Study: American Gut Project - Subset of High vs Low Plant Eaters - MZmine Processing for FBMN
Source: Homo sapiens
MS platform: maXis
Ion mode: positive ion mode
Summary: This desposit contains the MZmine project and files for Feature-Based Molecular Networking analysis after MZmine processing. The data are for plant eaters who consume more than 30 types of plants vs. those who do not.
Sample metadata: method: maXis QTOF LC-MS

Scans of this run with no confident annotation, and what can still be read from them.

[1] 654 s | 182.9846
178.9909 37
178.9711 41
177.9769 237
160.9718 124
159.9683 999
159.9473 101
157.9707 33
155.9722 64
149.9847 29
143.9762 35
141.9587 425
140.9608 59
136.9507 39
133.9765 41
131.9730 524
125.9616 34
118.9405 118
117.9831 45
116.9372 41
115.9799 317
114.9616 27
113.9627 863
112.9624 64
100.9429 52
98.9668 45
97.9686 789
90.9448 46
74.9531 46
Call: Reads as inorganic or metal-containing ion.

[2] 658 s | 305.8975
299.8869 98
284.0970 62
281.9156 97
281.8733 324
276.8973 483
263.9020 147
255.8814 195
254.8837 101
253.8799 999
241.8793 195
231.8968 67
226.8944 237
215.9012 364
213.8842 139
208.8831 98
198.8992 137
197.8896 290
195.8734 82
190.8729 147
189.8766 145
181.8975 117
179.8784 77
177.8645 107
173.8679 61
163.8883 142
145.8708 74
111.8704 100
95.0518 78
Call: Reads as inorganic or metal-containing ion.

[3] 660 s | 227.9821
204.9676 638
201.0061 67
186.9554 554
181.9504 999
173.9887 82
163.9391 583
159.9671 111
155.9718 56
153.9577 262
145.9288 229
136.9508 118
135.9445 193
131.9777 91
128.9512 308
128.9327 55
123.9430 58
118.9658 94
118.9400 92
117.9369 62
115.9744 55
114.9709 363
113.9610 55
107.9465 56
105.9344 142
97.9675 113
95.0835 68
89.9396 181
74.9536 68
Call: Reads as inorganic or metal-containing ion.

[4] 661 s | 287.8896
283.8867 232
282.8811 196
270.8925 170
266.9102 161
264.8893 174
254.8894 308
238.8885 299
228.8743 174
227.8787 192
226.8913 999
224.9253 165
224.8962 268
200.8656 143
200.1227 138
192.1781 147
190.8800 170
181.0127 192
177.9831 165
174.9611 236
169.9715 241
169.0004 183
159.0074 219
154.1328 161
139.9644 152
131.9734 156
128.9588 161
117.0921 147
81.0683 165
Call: Reads as inorganic or metal-containing ion.

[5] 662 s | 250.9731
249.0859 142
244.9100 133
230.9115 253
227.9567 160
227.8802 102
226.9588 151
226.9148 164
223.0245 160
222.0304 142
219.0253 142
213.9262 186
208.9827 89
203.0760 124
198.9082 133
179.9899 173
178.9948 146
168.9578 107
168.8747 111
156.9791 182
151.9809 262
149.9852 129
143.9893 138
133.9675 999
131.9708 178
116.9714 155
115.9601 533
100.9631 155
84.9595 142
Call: Reads as inorganic or metal-containing ion.

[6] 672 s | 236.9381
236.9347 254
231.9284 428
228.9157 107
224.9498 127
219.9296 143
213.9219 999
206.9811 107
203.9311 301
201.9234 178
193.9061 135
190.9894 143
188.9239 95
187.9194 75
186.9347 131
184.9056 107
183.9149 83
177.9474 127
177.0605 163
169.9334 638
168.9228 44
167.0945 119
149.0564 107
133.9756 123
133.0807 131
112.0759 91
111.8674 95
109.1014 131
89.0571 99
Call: Reads as inorganic or metal-containing ion.

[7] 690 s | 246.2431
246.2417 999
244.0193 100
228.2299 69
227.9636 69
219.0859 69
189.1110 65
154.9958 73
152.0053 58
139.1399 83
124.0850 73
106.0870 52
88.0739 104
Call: Best ion formula, uncertain: C14H32NO2+.

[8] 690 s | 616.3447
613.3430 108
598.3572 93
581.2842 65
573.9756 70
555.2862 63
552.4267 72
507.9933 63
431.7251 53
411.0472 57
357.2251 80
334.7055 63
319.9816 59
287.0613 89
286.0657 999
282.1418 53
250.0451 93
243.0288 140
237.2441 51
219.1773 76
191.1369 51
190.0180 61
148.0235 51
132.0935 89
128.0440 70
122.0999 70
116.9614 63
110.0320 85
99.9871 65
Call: Likely formula C27H54NO12P ([M+H]+, ion C27H55NO12P+). This scan alone may not settle the call.
Fragment ions: 148.0235 = C4H6NO5+ | 190.0180 = C2H8NO9+ | 243.0288 = C13H7O5+ | 250.0451 = C8H13NO6P+ | 286.0657 = C8H17NO8P+ | 357.2251 = C19H33O6+ | 555.2862 = C25H48O11P+ (C2H7NO lost)

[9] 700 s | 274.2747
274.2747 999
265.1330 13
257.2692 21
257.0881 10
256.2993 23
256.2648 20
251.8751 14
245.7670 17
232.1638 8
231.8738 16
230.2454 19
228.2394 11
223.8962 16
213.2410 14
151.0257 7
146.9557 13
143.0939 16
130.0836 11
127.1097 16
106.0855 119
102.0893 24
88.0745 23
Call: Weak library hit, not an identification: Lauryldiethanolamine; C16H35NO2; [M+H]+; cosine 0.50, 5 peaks. Tentative formulas, best first: C16H36NO2+ (score 0.70, explains 33%). Top candidate: [M+H]+ of C16H35NO2. Assuming C16H36NO2+: fragment formulas: 230.2454 C14H32NO+, 106.0855 C4H12NO2+, 88.0745 C4H10NO+.

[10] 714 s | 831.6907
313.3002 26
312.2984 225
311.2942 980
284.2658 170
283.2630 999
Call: Best ion formula, uncertain: C48H95O10+. This ion alone may not settle the call.
Fragment ions: 283.2630 = C18H35O2+ | 311.2942 = C20H39O2+

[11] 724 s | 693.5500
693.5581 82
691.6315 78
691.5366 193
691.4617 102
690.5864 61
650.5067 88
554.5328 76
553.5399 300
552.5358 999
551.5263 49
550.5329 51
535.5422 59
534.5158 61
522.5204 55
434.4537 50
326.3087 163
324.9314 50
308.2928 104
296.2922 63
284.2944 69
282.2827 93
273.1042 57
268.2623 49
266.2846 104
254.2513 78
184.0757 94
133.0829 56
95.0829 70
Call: Best ion formula, uncertain: C37H78N2O7P+. Class: Organic phosphoric acids and derivatives. This scan alone may not settle the call.
Fragment ions: 184.0757 = C12H10NO+ | 268.2623 = C17H34NO+ | 284.2944 = C18H38NO+ | 296.2922 = C19H38NO+ | 308.2928 = C20H38NO+ | 522.5204 = C34H68NO2+ | 535.5422 = C36H71O2+ | 650.5067 = C35H73NO7P+ (C2H5N lost) | 693.5581 = C37H78N2O7P+ precursor

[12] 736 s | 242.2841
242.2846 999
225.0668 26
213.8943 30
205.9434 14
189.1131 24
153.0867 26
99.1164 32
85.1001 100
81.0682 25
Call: Tentative formulas, best first: C16H36N+ (score 0.44, explains 35%). Low-mass fragments fit 99.1164 C7H15+, 85.1001 C6H13+.

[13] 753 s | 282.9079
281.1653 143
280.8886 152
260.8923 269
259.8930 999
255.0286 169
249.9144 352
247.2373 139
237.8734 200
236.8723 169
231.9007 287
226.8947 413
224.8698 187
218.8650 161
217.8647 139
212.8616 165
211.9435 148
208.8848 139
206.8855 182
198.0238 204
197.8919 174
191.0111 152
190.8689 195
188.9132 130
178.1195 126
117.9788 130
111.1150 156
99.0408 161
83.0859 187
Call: Reads as inorganic or metal-containing ion.

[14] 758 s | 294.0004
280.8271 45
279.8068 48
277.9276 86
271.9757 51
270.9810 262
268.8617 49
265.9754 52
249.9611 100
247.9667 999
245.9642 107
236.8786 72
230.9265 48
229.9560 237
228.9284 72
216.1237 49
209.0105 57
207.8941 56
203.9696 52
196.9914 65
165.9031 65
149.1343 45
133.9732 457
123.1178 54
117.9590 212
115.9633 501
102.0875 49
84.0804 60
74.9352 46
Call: Reads as inorganic or metal-containing ion.

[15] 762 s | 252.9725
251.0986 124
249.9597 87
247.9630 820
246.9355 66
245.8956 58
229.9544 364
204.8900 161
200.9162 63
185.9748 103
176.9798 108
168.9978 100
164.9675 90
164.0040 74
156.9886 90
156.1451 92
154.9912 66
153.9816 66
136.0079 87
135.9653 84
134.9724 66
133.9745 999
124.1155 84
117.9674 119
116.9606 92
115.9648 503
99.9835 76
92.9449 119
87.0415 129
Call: Reads as inorganic or metal-containing ion.

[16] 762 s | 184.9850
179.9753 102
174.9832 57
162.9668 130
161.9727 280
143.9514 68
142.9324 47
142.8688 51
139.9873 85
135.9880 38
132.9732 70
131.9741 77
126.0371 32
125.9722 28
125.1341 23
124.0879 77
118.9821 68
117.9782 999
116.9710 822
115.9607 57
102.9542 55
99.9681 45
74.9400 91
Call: Reads as inorganic or metal-containing ion.

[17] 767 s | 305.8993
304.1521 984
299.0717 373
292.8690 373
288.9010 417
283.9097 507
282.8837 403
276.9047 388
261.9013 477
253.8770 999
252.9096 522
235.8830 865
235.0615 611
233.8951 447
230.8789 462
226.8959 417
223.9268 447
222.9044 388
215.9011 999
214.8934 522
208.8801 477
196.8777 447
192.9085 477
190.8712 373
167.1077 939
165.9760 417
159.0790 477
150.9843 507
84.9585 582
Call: Reads as inorganic or metal-containing ion.

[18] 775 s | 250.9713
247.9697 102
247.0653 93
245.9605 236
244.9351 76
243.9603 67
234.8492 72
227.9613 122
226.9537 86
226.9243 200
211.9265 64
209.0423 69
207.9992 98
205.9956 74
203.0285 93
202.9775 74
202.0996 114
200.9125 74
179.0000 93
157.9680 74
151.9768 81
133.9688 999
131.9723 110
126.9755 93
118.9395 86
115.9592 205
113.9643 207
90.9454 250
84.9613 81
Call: Reads as inorganic or metal-containing ion.

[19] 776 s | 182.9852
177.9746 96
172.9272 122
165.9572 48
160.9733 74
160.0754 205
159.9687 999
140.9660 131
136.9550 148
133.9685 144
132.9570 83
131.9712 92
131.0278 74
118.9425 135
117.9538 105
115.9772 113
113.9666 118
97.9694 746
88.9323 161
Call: Reads as inorganic or metal-containing ion.

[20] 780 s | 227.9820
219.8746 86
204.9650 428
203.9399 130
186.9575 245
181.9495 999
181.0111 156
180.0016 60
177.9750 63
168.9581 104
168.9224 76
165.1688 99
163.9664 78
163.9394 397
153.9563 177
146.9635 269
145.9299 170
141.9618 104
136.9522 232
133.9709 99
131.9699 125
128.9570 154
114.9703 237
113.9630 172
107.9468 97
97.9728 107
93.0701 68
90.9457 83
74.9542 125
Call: Reads as inorganic or metal-containing ion.
